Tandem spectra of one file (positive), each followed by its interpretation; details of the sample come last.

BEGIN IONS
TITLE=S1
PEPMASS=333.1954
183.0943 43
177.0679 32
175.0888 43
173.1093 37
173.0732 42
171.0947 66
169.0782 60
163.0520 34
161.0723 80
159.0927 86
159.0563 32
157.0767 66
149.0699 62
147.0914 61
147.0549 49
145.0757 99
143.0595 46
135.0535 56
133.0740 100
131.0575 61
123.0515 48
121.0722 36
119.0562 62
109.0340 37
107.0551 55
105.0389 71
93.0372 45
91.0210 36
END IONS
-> Fragments with one fitting formula: 147.0914 C9H11N2+, 145.0757 C9H9N2+. No confident formula. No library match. RT = 4.1 min

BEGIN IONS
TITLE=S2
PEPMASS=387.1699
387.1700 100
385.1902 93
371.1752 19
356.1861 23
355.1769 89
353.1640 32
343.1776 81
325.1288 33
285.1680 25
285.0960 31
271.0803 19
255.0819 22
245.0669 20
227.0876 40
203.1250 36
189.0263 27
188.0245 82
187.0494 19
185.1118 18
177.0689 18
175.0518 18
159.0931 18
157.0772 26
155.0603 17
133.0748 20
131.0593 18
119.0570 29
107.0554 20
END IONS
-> No confident formula. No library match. RT = 3.7 min

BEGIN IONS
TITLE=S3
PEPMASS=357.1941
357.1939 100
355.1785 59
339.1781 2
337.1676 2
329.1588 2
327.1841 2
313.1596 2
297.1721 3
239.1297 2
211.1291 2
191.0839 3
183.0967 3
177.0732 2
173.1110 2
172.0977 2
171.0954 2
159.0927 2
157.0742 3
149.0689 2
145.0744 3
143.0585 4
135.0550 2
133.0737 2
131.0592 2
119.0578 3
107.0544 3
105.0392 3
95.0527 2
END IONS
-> Ranked ion formulas (unconfirmed): C17H30N2O4P+, score 0.29. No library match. RT = 3.6 min

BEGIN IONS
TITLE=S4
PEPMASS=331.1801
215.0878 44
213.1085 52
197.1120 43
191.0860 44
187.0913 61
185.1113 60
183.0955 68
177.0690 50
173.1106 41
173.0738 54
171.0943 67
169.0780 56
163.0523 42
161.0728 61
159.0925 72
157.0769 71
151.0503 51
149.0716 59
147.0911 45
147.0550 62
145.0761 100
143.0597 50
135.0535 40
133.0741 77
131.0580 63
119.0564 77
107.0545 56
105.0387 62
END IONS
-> Fragments with one fitting formula: 147.0911 C9H11N2+, 145.0761 C9H9N2+. No confident formula. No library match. RT = 4.3 min

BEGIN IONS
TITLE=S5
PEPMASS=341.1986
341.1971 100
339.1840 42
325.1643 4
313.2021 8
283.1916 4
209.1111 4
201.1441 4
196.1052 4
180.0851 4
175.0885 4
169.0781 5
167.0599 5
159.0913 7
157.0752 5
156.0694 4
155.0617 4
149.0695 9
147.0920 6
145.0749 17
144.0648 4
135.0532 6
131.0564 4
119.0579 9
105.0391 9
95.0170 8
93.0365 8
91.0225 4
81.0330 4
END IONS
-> Precursor loses CO to 313.2021. Fragments with one fitting formula: 147.0920 C9H11N2+. No confident formula. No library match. RT = 4.1 min

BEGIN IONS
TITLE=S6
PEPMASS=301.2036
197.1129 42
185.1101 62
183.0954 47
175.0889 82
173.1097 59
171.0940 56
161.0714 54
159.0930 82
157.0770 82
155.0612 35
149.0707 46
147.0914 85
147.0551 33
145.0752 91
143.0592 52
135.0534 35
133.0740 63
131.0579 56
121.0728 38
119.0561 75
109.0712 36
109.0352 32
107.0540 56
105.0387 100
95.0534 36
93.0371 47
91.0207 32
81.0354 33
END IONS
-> Fragments with one fitting formula: 147.0914 C9H11N2+. No confident formula. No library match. RT = 3.8 min

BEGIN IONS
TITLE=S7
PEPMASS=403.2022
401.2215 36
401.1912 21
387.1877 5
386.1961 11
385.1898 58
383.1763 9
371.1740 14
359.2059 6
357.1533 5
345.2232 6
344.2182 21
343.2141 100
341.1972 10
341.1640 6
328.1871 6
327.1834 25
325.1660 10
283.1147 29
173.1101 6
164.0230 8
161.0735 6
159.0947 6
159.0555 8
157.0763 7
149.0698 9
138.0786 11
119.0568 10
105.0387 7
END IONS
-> Precursor loses H2O to 385.1898. No confident formula. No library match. RT = 4.2 min

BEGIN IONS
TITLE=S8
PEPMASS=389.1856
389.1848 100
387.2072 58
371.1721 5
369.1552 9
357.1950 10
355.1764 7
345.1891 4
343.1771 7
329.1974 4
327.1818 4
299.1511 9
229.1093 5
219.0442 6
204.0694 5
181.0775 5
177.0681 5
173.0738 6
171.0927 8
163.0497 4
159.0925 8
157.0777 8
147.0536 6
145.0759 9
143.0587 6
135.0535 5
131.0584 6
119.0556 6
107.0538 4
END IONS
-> Fragments with one fitting formula: 145.0759 C9H9N2+. No confident formula. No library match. RT = 4.4 min

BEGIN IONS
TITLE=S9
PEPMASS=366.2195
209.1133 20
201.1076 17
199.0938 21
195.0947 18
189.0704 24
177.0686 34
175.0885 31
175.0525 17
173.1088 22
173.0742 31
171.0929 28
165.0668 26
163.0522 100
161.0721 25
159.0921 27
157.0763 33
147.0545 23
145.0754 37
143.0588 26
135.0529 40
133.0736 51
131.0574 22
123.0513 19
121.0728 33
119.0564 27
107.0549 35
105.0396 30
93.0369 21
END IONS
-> No confident formula. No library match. RT = 3.9 min

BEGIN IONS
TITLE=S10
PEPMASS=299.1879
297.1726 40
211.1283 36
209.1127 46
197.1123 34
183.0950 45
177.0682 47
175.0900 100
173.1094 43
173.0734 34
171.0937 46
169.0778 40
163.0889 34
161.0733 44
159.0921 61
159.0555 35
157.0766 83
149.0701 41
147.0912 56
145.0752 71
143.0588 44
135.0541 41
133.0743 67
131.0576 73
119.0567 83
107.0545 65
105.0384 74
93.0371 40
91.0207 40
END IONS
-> Fragments with one fitting formula: 147.0912 C9H11N2+. No confident formula. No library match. RT = 4.3 min

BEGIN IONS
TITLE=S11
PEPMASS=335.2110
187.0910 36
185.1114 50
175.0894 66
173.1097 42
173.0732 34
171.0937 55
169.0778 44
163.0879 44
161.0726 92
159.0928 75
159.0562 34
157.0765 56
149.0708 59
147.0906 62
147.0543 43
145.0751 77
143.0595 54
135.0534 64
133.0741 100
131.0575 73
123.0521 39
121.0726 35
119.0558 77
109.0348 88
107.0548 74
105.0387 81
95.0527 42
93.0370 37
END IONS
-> No confident formula. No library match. RT = 3.7 min

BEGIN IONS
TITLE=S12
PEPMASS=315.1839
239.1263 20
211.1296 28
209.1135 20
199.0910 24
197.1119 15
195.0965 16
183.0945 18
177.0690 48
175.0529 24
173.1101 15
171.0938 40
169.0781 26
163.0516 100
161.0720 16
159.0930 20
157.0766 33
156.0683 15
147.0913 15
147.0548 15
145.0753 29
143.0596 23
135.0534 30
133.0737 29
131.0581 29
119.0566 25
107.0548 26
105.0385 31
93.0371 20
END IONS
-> Fragments with one fitting formula: 147.0913 C9H11N2+. No confident formula. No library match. RT = 3.7 min

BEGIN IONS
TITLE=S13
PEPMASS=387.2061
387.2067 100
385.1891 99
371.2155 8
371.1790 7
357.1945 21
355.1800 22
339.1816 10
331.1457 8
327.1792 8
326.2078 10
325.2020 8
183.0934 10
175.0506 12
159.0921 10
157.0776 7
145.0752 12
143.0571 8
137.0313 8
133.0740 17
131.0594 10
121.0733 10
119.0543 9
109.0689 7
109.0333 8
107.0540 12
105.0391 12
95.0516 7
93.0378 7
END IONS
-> Precursor loses CH2O to 357.1945, CH4O to 355.1800. No confident formula. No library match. RT = 4.2 min

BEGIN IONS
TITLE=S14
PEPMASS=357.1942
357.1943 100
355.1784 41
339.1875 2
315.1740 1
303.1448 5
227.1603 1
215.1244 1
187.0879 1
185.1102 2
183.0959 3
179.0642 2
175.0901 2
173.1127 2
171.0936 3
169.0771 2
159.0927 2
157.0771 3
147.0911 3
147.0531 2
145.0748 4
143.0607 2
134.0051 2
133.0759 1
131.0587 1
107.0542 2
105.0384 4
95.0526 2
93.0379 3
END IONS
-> Ranked ion formulas (unconfirmed): C17H30N2O4P+, score 0.57. If right, neutral C17H29N2O4P, [M+H]+. Under C17H30N2O4P+: fragment formulas: 147.0911 C9H11N2+, 143.0607 C9H7N2+. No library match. RT = 4.0 min

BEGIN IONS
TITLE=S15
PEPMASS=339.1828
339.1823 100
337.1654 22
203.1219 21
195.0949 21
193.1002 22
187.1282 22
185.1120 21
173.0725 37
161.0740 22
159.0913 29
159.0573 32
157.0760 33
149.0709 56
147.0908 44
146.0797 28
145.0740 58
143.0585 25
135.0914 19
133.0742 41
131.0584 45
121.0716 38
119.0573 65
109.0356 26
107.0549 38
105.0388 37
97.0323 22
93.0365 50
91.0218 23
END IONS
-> Fragments with one fitting formula: 135.0914 C8H11N2+. No confident formula. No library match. RT = 4.1 min

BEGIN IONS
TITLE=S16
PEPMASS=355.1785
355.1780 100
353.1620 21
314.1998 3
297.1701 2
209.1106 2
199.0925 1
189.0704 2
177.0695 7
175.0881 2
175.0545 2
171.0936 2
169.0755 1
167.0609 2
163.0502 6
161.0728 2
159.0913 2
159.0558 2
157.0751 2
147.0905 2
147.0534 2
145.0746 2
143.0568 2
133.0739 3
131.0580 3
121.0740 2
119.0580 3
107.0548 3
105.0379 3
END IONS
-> Fragments with one fitting formula: 167.0609 C11H7N2+. Ranked ion formulas (unconfirmed): C17H28N2O4P+, score 0.25. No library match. RT = 4.4 min

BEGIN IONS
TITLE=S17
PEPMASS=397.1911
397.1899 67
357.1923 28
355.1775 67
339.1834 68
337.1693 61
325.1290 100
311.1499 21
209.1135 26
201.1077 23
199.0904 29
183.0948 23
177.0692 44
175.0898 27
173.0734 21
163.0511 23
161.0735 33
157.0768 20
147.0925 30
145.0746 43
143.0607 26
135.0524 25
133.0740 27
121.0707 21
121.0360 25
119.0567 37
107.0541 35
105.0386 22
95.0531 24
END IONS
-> Precursor loses C2H4O2 to 337.1693. Fragments with one fitting formula: 143.0607 C9H7N2+. No confident formula. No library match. RT = 4.0 min

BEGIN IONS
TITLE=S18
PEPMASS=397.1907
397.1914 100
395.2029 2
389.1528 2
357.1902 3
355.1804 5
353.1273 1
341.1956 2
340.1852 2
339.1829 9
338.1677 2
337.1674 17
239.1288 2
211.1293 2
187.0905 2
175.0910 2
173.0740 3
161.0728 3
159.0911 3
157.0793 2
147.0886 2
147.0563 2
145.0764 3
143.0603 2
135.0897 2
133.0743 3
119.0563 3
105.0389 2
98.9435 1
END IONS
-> Precursor loses C2H2O to 355.1804. Fragments with one fitting formula: 145.0764 C9H9N2+, 143.0603 C9H7N2+. No confident formula. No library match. RT = 4.4 min

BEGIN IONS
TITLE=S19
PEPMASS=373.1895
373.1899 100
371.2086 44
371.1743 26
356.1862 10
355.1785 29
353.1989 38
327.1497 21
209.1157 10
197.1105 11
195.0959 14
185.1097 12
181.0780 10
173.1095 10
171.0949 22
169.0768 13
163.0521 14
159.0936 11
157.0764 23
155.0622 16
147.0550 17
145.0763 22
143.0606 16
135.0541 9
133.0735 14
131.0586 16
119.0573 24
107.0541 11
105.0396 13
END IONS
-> Precursor loses H2O to 355.1785. Fragments with one fitting formula: 145.0763 C9H9N2+, 143.0606 C9H7N2+. No confident formula. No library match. RT = 4.3 min

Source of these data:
Organism: Sarcophyton glaucum
Mass spectrometer: maXis
Preparation in this study: Dried coral extracted with dichloromethane-methanol (1:1); reverse-phase C18 LC, ESI positive mode on a Bruker maXis QTOF.
Study design: Extracts of soft corals collected around an island in Indonesia were profiled by LC-MS/MS for molecular networking of diterpenoids such as cembranes. Samples are individual coral colonies plus reference samples, with no experimental intervention.
Sample: material: soft coral, dried; extract: dichloromethane-methanol (1:1); method: C18 reverse phase, ESI positive, maXis; setting: marine, 5-30 m depth
Dataset: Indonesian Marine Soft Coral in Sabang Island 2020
